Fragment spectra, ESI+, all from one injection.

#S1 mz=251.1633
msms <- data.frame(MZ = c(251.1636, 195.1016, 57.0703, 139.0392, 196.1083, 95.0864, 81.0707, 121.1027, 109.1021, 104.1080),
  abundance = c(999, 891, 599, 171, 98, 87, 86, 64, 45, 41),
  ion = c("C15H23O3+ (precursor)", "C11H15O3+", "C4H9+", "C7H7O3+", "C11H16O3+•", "C7H11+", "C6H9+", NA, "C8H13+", NA))
Best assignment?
Tentatively 3,5-Di-Tert-Butyl-4-Hydroxybenzoic Acid, CC(C)(C)c1cc(C(=O)O)cc(C(C)(C)C)c1O (C15H22O3, [M+H]+). Likely class: Benzene and substituted derivatives. Confidence 0.69. RT = 290 s.
Structure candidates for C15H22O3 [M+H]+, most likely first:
- 3,5-Di-Tert-Butyl-4-Hydroxybenzoic Acid, CC(C)(C)c1cc(C(=O)O)cc(C(C)(C)C)c1O: 0.69
- not listed: 0.31

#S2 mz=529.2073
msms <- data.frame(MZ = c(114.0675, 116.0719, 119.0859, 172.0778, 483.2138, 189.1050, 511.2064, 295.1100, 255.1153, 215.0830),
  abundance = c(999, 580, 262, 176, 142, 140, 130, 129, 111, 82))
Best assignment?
Low-mass fragments fit 119.0859 C9H11+. No confident formula. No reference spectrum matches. RT = 288 s

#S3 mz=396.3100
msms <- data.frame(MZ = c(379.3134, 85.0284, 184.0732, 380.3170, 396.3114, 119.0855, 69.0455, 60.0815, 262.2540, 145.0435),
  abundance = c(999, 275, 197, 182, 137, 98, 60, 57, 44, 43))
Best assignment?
Best ion formula, uncertain: C23H42NO4+. Much of the strong signal is not assigned to this ion. RT = 289 s

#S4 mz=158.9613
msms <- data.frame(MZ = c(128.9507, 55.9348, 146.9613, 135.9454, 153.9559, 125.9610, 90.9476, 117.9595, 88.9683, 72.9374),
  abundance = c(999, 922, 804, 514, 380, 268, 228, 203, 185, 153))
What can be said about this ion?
Likely inorganic or metal-containing ion. Confidence 0.80. RT = 292 s

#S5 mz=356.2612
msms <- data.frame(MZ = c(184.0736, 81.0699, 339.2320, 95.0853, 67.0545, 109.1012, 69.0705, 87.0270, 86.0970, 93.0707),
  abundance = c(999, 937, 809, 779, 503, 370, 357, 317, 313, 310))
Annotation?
Low-mass fragments fit 109.1012 C8H13+, 95.0853 C7H11+, 93.0707 C7H9+, 86.0970 C5H12N+, 81.0699 C6H9+, 69.0705 C5H9+, 67.0545 C5H7+. No confident formula. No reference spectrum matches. RT = 290 s

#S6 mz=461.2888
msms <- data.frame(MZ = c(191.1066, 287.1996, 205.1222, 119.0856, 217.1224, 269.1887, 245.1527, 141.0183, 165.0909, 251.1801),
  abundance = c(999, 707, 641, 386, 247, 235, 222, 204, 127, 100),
  ion = c("C12H15O2+", "C19H27O2+", "C13H17O2+", "C9H11+", "C14H17O2+", "C19H25O+", "C16H21O2+", "C6H5O4+", "C10H13O2+", "C19H23+"))
Best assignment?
Best ion formula, uncertain: C27H41O6+. This scan alone may not settle the call. Confidence 0.71. RT = 291 s

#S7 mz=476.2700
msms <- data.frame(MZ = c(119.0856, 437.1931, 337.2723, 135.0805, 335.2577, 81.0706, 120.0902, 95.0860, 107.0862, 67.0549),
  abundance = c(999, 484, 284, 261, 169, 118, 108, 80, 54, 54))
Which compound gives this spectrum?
Low-mass fragments fit 119.0856 C9H11+, 107.0862 C8H11+, 95.0860 C7H11+, 81.0706 C6H9+, 67.0549 C5H7+. No confident formula. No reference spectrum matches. RT = 288 s

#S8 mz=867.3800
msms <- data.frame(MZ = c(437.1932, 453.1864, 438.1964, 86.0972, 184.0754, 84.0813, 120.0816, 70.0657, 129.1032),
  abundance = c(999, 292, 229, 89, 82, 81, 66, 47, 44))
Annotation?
Low-mass fragments fit 120.0816 C8H10N+, 86.0972 C5H12N+, 84.0813 C5H10N+. No confident formula. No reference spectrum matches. RT = 288 s

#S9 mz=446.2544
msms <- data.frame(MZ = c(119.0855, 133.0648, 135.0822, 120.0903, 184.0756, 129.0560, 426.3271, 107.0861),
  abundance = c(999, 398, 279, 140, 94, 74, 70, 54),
  ion = c("C9H11+", "C9H9O+", NA, NA, "C12H10NO+", NA, NA, "C8H11+"))
Annotation?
Likely formula C25H32O6 ([M+NH4]+, ion C25H36NO6+). Confidence 0.86. RT = 289 s.
Structure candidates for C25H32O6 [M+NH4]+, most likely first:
- Cc1ccc(C2OC(C(O)CO)C3OC(c4ccc(C)c(C)c4)OC(C)C3O2)cc1C: 0.13
- Cc1ccc(C2OC3COC(c4ccc(C(C)C)cc4)OC3C(C(O)CO)O2)cc1C: 0.09
- Cc1ccc(C2OCC3OC(c4ccc(C(C)C)cc4)OC(C(O)CO)C3O2)cc1C: 0.05
- not listed: 0.73

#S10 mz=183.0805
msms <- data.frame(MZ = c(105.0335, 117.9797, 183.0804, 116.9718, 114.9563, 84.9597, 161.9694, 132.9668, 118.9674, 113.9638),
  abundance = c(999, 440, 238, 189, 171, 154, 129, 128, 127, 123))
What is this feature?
[M+H]+ of C13H10O, probably Benzophenone, O=C(c1ccccc1)c1ccccc1. Much of the strong signal is not assigned to this ion. RT = 291 s

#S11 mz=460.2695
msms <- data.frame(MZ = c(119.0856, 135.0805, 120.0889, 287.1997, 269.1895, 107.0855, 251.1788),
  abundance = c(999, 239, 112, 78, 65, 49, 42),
  ion = c("C9H11+", "C9H11O+", NA, "C19H27O2+", "C19H25O+", "C8H11+", "C19H23+"))
Which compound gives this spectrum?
Best ion formula, uncertain: C26H38NO6+. This scan alone may not settle the call. Confidence 0.78. RT = 288 s

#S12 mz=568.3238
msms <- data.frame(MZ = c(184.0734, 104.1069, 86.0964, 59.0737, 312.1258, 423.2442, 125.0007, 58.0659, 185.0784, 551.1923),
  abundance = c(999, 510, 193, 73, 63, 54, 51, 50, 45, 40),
  ion = c("C5H15NO4P+", "C5H14NO+", "C5H12N+", NA, NA, NA, "C2H6O4P+", "C3H8N+", NA, NA))
Annotation?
A weak lead: PC 18:1;O2, C26H50NO10P, [M+H]+. Confidence 0.66. RT = 291 s

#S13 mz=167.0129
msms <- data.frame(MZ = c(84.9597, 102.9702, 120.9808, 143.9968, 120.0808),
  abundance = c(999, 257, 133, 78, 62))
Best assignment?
Likely inorganic or metal-containing ion. Confidence 0.80. RT = 290 s

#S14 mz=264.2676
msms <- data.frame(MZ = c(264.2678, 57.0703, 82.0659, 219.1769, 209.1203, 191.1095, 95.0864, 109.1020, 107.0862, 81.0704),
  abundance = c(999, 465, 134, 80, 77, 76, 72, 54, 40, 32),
  ion = c("C18H34N+ (precursor)", "C4H9+", "C5H8N+", NA, NA, NA, "C7H11+", "C8H13+", "C8H11+", "C6H9+"))
Which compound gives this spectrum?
Ion formula C18H34N+; adduct and structure open. This scan alone may not settle the call. Confidence 0.94. RT = 289 s

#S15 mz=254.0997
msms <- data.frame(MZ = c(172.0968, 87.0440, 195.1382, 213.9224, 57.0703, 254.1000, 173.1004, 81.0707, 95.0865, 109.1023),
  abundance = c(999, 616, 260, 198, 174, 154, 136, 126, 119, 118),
  ion = c("C8H14NO3+", "C4H7O2+", NA, NA, "C4H9+", "C10H17NNaO5+ (precursor)", NA, "C6H9+", "C7H11+", NA))
Which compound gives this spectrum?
Tentatively 2-[acetyl(2-acetyloxyethyl)amino]ethyl acetate, CC(=O)OCCN(CCOC(C)=O)C(C)=O (C10H17NO5, [M+Na]+). Likely class: Carboxylic acids and derivatives. Confidence 0.64. RT = 292 s.
Structure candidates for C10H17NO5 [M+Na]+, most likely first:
- 2-[acetyl(2-acetyloxyethyl)amino]ethyl acetate, CC(=O)OCCN(CCOC(C)=O)C(C)=O: 0.64
- not listed: 0.36

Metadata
Source: Homo sapiens
Instrument: Q Exactive
Preparation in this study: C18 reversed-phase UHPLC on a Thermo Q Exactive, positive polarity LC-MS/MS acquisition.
Material: blood plasma
Method: C18 RP-UHPLC, positive mode, Q Exactive
Dataset: ONR HumanStudy
